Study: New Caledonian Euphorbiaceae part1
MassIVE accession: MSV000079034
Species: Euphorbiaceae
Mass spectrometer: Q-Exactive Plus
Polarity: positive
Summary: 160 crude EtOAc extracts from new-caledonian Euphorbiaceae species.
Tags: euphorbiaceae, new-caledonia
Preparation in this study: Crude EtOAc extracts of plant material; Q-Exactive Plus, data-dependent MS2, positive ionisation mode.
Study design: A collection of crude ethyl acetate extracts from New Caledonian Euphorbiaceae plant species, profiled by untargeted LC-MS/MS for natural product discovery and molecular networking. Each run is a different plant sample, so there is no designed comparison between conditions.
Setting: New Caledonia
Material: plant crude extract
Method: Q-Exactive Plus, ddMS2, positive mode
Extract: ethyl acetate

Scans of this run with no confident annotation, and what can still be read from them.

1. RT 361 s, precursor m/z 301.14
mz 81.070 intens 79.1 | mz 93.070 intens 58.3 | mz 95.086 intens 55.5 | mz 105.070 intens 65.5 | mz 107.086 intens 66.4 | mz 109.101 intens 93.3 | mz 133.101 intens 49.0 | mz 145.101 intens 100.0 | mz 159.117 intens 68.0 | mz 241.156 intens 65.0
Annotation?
Low-mass fragments fit 159.117 C12H15+, 145.101 C11H13+, 133.101 C10H13+, 109.101 C8H13+, 107.086 C8H11+, 105.070 C8H9+, 95.086 C7H11+, 93.070 C7H9+, 81.070 C6H9+. No formula scored well. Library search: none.

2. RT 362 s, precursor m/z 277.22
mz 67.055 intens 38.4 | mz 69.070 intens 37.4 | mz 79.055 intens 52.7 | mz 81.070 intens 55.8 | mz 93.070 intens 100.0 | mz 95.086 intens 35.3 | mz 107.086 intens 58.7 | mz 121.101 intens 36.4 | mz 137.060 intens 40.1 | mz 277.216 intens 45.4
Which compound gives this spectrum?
Low-mass fragments fit 69.070 C5H9+, 67.055 C5H7+. No formula scored well. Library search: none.

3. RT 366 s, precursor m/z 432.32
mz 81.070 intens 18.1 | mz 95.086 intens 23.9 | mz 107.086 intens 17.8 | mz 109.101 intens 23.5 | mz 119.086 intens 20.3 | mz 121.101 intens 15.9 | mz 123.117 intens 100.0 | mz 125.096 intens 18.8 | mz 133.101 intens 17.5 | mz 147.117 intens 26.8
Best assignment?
Low-mass fragments fit 147.117 C11H15+, 133.101 C10H13+, 125.096 C8H13O+, 123.117 C9H15+, 121.101 C9H13+, 119.086 C9H11+, 109.101 C8H13+, 107.086 C8H11+, 95.086 C7H11+, 81.070 C6H9+. No formula scored well. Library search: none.

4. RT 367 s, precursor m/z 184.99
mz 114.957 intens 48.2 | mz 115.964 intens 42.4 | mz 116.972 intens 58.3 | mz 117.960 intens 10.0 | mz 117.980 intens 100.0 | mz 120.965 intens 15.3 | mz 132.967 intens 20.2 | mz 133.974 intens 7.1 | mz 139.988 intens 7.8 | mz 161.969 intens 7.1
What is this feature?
Likely inorganic or metal-containing ion.

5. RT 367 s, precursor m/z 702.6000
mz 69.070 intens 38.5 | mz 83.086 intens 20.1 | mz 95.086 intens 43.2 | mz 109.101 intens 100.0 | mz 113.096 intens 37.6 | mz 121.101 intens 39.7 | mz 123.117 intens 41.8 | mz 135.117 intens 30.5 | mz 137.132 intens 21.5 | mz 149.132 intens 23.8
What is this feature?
Low-mass fragments fit 149.132 C11H17+, 137.132 C10H17+, 135.117 C10H15+, 123.117 C9H15+, 121.101 C9H13+, 113.096 C7H13O+, 109.101 C8H13+, 95.086 C7H11+, 83.086 C6H11+, 69.070 C5H9+. No formula scored well. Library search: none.

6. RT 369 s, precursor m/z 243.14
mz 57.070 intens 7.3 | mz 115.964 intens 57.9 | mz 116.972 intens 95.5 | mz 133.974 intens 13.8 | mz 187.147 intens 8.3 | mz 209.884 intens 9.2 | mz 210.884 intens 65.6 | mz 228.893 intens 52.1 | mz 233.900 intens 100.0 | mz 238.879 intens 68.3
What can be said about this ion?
Low-mass fragments fit 57.070 C4H9+. No formula scored well. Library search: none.

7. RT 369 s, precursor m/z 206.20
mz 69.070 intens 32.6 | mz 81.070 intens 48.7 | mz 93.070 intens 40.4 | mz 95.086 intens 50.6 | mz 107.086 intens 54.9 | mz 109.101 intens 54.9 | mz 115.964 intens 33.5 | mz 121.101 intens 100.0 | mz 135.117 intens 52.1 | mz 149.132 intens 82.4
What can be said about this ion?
No formula scored well. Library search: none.

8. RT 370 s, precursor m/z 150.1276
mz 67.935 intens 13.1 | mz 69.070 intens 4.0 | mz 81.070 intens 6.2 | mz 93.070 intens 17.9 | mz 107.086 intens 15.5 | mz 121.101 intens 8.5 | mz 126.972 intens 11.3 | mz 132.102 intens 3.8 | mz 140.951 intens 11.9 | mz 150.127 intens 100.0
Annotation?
Low-mass fragments fit 121.101 C9H13+, 107.086 C8H11+, 93.070 C7H9+, 81.070 C6H9+, 69.070 C5H9+. No formula scored well. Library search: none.

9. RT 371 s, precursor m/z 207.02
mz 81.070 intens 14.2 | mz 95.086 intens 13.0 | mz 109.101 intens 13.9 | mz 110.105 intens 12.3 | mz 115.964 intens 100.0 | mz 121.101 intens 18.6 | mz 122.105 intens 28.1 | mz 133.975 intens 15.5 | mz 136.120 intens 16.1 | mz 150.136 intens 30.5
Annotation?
No formula scored well. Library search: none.

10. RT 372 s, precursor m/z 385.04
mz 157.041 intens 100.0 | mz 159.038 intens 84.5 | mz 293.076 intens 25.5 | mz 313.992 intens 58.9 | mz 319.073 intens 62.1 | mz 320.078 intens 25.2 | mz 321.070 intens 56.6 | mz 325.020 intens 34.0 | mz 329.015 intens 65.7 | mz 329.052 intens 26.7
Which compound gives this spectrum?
No formula scored well. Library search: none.

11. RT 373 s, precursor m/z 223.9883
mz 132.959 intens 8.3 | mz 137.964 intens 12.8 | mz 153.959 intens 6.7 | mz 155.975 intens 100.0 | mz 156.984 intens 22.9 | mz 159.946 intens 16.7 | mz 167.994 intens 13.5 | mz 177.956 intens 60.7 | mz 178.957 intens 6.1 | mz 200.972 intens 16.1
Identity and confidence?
Likely inorganic or metal-containing ion.

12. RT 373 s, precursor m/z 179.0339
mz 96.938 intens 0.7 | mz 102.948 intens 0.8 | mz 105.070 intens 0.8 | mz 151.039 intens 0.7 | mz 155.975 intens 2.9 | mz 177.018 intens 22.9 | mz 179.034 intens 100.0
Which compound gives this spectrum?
No formula scored well. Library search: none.

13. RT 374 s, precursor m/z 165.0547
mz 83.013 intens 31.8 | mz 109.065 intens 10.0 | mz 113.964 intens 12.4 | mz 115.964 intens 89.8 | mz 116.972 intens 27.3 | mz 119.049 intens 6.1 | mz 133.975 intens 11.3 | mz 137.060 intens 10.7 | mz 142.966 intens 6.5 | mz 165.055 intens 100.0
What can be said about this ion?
Low-mass fragments fit 109.065 C7H9O+, 83.013 C4H3O2+. No formula scored well. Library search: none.

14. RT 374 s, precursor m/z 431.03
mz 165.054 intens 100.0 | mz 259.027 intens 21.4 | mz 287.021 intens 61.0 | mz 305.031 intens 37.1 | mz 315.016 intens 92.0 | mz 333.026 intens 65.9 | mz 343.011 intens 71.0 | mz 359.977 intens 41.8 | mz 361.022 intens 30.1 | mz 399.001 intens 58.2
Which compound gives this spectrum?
Likely metal adduct ion.

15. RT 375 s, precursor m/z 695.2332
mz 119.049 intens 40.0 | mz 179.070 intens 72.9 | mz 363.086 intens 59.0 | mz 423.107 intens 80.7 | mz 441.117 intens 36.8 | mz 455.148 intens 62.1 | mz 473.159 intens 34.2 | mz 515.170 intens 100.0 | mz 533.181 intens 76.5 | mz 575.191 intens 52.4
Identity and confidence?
No formula scored well. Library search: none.

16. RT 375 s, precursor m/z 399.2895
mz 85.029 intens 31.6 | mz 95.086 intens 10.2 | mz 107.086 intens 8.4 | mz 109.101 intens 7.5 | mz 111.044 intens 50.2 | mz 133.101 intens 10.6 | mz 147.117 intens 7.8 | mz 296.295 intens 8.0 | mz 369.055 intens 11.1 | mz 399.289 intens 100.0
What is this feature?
Low-mass fragments fit 147.117 C11H15+, 133.101 C10H13+, 111.044 C6H7O2+, 109.101 C8H13+, 107.086 C8H11+, 95.086 C7H11+, 85.029 C4H5O2+. No formula scored well. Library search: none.

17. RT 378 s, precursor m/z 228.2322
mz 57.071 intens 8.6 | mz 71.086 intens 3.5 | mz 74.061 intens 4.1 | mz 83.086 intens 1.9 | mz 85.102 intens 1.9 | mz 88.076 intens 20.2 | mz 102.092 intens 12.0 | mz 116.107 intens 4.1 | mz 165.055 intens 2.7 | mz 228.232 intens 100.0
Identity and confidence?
Low-mass fragments fit 116.107 C6H14NO+, 102.092 C5H12NO+, 88.076 C4H10NO+, 85.102 C6H13+, 83.086 C6H11+, 74.061 C3H8NO+, 71.086 C5H11+. No formula scored well. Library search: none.

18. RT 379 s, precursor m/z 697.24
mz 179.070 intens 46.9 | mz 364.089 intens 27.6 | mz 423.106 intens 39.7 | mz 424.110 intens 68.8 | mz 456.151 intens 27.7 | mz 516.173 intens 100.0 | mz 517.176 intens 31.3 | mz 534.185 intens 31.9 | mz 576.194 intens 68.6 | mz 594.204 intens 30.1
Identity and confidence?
Best ion formula, uncertain: C36H39O14+. The selected precursor is its M+2 isotope peak.

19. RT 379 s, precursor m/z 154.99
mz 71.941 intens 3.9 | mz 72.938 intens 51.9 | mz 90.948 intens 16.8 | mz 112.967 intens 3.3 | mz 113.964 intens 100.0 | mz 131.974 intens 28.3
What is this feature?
Likely inorganic or metal-containing ion.

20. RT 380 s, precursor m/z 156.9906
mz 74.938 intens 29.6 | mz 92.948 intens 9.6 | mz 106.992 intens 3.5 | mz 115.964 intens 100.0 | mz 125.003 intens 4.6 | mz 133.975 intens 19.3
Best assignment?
Likely inorganic or metal-containing ion.

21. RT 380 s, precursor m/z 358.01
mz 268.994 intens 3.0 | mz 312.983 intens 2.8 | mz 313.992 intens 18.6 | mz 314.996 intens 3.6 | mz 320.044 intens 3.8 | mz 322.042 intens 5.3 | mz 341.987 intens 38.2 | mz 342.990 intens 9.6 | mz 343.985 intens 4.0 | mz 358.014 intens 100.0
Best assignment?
Likely inorganic or metal-containing ion.

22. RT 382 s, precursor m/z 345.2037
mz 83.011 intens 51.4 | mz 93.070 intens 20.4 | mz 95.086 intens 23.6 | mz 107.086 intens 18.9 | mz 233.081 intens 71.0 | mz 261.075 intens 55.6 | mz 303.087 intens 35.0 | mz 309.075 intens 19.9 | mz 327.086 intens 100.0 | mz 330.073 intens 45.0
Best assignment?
Low-mass fragments fit 107.086 C8H11+, 95.086 C7H11+, 93.070 C7H9+. No formula scored well. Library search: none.

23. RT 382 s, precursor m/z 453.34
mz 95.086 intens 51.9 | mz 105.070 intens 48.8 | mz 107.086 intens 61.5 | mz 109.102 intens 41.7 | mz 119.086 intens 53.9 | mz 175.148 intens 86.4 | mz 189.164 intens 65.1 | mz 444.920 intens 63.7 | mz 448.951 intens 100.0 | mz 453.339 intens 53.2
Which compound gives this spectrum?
Low-mass fragments fit 119.086 C9H11+, 109.102 C8H13+, 107.086 C8H11+, 105.070 C8H9+, 95.086 C7H11+. No formula scored well. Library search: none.

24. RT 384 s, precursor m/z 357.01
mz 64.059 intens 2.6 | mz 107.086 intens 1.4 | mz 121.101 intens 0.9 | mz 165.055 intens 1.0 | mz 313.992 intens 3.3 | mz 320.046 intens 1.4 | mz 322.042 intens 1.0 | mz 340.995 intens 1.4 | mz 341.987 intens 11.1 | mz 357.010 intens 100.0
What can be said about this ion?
Low-mass fragments fit 121.101 C9H13+, 107.086 C8H11+. No formula scored well. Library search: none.

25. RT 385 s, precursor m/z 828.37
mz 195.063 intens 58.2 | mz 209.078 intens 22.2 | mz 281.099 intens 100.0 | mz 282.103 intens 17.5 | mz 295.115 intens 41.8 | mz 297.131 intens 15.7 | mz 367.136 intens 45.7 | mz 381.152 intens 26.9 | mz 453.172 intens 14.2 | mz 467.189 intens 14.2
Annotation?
Best ion formula, uncertain: C38H60NaO18+. The selected precursor is its M+1 isotope peak.

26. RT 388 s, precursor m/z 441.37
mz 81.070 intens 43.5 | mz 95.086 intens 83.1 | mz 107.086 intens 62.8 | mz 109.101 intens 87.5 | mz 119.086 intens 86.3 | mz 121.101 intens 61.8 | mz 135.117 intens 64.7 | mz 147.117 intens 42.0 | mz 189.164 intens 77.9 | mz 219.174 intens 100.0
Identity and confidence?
Low-mass fragments fit 147.117 C11H15+, 135.117 C10H15+, 121.101 C9H13+, 119.086 C9H11+, 109.101 C8H13+, 107.086 C8H11+, 95.086 C7H11+, 81.070 C6H9+. No formula scored well. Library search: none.

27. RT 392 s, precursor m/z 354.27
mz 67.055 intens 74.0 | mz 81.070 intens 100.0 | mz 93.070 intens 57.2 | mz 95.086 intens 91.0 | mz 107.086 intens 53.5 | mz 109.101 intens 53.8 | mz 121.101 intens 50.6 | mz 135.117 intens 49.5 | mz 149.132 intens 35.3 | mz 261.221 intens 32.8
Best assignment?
Low-mass fragments fit 149.132 C11H17+, 135.117 C10H15+, 121.101 C9H13+, 109.101 C8H13+, 107.086 C8H11+, 95.086 C7H11+, 93.070 C7H9+, 81.070 C6H9+, 67.055 C5H7+. No formula scored well. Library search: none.

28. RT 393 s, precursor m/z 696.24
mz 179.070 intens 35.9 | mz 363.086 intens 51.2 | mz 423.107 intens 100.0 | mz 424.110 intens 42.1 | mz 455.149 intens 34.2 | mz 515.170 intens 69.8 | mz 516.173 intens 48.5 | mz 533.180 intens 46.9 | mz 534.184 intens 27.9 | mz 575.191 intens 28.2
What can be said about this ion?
No formula scored well. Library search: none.

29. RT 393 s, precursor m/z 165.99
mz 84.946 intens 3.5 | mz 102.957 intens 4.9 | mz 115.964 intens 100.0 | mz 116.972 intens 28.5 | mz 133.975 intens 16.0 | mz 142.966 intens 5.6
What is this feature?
Likely inorganic or metal-containing ion.

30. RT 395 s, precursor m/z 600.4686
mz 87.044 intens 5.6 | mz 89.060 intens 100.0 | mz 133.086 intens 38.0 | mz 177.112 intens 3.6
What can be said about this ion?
Low-mass fragments fit 133.086 C6H13O3+, 89.060 C4H9O2+, 87.044 C4H7O2+. No formula scored well. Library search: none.

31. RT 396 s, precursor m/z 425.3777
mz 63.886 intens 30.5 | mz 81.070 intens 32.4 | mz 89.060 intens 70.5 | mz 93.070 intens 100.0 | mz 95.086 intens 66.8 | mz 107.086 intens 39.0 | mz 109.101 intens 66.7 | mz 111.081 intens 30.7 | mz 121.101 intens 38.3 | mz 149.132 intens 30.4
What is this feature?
Low-mass fragments fit 149.132 C11H17+, 121.101 C9H13+, 111.081 C7H11O+, 109.101 C8H13+, 107.086 C8H11+, 95.086 C7H11+, 93.070 C7H9+, 89.060 C4H9O2+, 81.070 C6H9+. No formula scored well. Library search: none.

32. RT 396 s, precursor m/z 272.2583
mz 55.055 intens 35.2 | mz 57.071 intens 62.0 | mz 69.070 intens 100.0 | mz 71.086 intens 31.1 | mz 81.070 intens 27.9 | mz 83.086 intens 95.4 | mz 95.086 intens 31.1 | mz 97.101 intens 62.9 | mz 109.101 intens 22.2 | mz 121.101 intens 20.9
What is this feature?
Low-mass fragments fit 97.101 C7H13+, 83.086 C6H11+, 71.086 C5H11+, 69.070 C5H9+. No formula scored well. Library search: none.

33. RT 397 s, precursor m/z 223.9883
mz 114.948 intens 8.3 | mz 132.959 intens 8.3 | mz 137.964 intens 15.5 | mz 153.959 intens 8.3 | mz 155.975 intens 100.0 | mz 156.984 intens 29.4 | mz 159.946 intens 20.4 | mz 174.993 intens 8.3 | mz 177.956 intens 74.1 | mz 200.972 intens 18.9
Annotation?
Likely inorganic or metal-containing ion.

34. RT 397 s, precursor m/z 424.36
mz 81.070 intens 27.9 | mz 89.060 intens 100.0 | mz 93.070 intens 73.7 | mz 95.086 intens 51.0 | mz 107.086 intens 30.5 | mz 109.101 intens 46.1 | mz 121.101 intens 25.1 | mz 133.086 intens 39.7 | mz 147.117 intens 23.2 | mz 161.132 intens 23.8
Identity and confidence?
Low-mass fragments fit 161.132 C12H17+, 147.117 C11H15+, 133.086 C6H13O3+, 121.101 C9H13+, 109.101 C8H13+, 107.086 C8H11+, 95.086 C7H11+, 93.070 C7H9+, 89.060 C4H9O2+, 81.070 C6H9+. No formula scored well. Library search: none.
